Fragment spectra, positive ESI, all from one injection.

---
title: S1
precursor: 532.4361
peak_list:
  - {mz: 475.4041, intensity: 8.3}
  - {mz: 474.4023, intensity: 36.3}
  - {mz: 473.3990, intensity: 100.0, assignment: "C31H53O3+ loss of C2H5NO"}
  - {mz: 432.3934, intensity: 28.1}
  - {mz: 431.3873, intensity: 84.9, assignment: "C29H51O2+"}
  - {mz: 414.3773, intensity: 10.1}
  - {mz: 413.3749, intensity: 36.5}
  - {mz: 222.1178, intensity: 7.0}
  - {mz: 221.1173, intensity: 44.5, assignment: "C13H17O3+"}
  - {mz: 208.1023, intensity: 7.1}
  - {mz: 207.1012, intensity: 31.5, assignment: "C12H15O3+"}
  - {mz: 205.1217, intensity: 35.4, assignment: "C13H17O2+"}
  - {mz: 189.1283, intensity: 21.1, assignment: "C13H17O+"}
  - {mz: 179.1063, intensity: 7.6, assignment: "C11H15O2+"}
  - {mz: 165.0902, intensity: 10.7, assignment: "C10H13O2+"}
  - {mz: 151.0787, intensity: 13.3}
  - {mz: 111.1167, intensity: 9.1, assignment: "C8H15+"}
  - {mz: 97.1005, intensity: 9.9, assignment: "C7H13+"}
Annotation: Tentatively CC(=O)Oc1c(C)c(C)c(OC(C)=O)c(CC=C(C)CCCC(C)CCCC(C)CCCC(C)C)c1C or a related isomer (C33H54O4, [M+NH4]+). Elutes at 10.8 min.
Possible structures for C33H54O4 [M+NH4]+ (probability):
- 0.56 CC(=O)Oc1c(C)c(C)c(OC(C)=O)c(CC=C(C)CCCC(C)CCCC(C)CCCC(C)C)c1C
- 0.08 CCCCCCCCCCCCCCCCC(C)=CCc1c(C)c(OC(C)=O)c(C)c(C)c1OC(C)=O
- 0.36 something else

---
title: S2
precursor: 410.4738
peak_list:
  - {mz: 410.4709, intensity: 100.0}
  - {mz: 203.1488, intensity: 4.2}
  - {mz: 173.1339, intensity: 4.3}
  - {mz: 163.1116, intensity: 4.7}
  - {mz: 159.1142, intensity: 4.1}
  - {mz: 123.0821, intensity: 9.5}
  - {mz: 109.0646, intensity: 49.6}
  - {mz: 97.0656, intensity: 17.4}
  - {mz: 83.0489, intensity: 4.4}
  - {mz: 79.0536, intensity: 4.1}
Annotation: Fragments with one fitting formula: 163.1116 C11H15O+, 109.0646 C7H9O+, 83.0489 C5H7O+. No formula scored well. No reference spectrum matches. Elutes at 10.9 min.

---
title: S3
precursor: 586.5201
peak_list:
  - {mz: 325.2933, intensity: 4.8}
  - {mz: 324.2909, intensity: 20.8, assignment: "C20H38NO2+"}
  - {mz: 307.2823, intensity: 20.1}
  - {mz: 306.2794, intensity: 100.0, assignment: "C20H36NO+"}
Annotation: Likely formula C38H67NO3 ([M+H]+, ion C38H68NO3+). Class: Fatty Acyls. Elutes at 11.0 min.
Possible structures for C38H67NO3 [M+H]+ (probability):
- 0.17 CCCCCC=CCC=CCCCCCCCC(=O)NCCOC(=O)CCCCCCCC=CCC=CCCCCC (in silico)
- 0.14 CCCCCC=CCC=CCCCCCCCC(=O)N(CCO)C(=O)CCCCCCCC=CCC=CCCCCC
- 0.69 something else

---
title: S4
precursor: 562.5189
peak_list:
  - {mz: 325.2929, intensity: 4.4}
  - {mz: 324.2893, intensity: 32.0, assignment: "C20H38NO2+"}
  - {mz: 308.2878, intensity: 4.6}
  - {mz: 307.2823, intensity: 25.9}
  - {mz: 306.2791, intensity: 100.0, assignment: "C20H36NO+"}
  - {mz: 301.2898, intensity: 2.6}
  - {mz: 300.2890, intensity: 6.2, assignment: "C18H38NO2+"}
  - {mz: 283.2827, intensity: 3.6}
  - {mz: 283.2626, intensity: 2.6}
  - {mz: 282.2799, intensity: 28.8, assignment: "C18H36NO+"}
  - {mz: 184.1708, intensity: 2.5}
  - {mz: 81.0719, intensity: 2.3}
Annotation: Likely formula C36H67NO3 ([M+H]+, ion C36H68NO3+). Elutes at 11.5 min.
Possible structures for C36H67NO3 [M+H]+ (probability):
- 0.15 CCCCCC=CCC=CCCCCCCCC(=O)NCCOC(=O)CCCCCCCCCCCCCCC (in silico)
- 0.03 2-(hexadecanoylamino)ethyl (9Z,12Z)-octadeca-9,12-dienoate, CCCCCC=CCC=CCCCCCCCC(=O)OCCNC(=O)CCCCCCCCCCCCCCC
- 0.82 something else

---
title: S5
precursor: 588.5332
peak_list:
  - {mz: 327.3078, intensity: 10.5}
  - {mz: 326.3058, intensity: 31.2, assignment: "C20H40NO2+"}
  - {mz: 326.2454, intensity: 3.3}
  - {mz: 325.2916, intensity: 4.9}
  - {mz: 324.2890, intensity: 17.3, assignment: "C20H38NO2+"}
  - {mz: 310.2998, intensity: 3.2}
  - {mz: 309.2964, intensity: 24.2}
  - {mz: 308.2951, intensity: 100.0, assignment: "C20H38NO+"}
  - {mz: 307.2810, intensity: 11.0}
  - {mz: 306.2798, intensity: 62.4, assignment: "C20H36NO+"}
Annotation: Likely formula C38H69NO3 ([M+H]+, ion C38H70NO3+). Elutes at 11.5 min.
Possible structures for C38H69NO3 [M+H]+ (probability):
- 0.14 CCCCCC=CCC=CCCCCCCCC(=O)NCCOC(=O)CCCCCCCC=CCCCCCCCC (in silico)
- 0.86 something else

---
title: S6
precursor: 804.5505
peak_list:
  - {mz: 804.5509, intensity: 100.0, assignment: "C44H80NNaO8P+ (precursor)"}
  - {mz: 751.5214, intensity: 1.6}
  - {mz: 747.4847, intensity: 7.8}
  - {mz: 746.4813, intensity: 27.0}
  - {mz: 745.4771, intensity: 59.5, assignment: "C41H71NaO8P+ loss of C3H9N"}
  - {mz: 627.5313, intensity: 1.5}
  - {mz: 623.4915, intensity: 5.8}
  - {mz: 622.4875, intensity: 24.6}
  - {mz: 621.4844, intensity: 57.4}
  - {mz: 601.5115, intensity: 2.4}
  - {mz: 600.5052, intensity: 9.4}
  - {mz: 599.5030, intensity: 22.7}
  - {mz: 502.3282, intensity: 1.6}
  - {mz: 465.2375, intensity: 5.8, assignment: "C23H39NaO6P+"}
  - {mz: 263.2377, intensity: 2.9, assignment: "C18H31O+"}
  - {mz: 164.9908, intensity: 4.3}
  - {mz: 146.9815, intensity: 68.6, assignment: "C2H5NaO4P+"}
  - {mz: 86.0962, intensity: 7.2, assignment: "C5H12N+"}
Annotation: Likely formula C44H80NO8P ([M+Na]+, ion C44H80NNaO8P+). Class: Glycerophospholipids. Elutes at 12.2 min.

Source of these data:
Source given for the study: food metagenome
Instrument: maXis
Preparation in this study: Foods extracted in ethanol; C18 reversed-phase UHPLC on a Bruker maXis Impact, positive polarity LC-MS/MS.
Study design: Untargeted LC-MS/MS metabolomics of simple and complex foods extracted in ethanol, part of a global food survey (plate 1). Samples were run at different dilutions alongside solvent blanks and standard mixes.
Extract: ethanol
Dose: 1x dilution
Material: food
Method: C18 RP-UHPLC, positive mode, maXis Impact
Dataset: FOOD Project - Plate 1
Tags: Global FoodOmics, plate_1, simple and complex
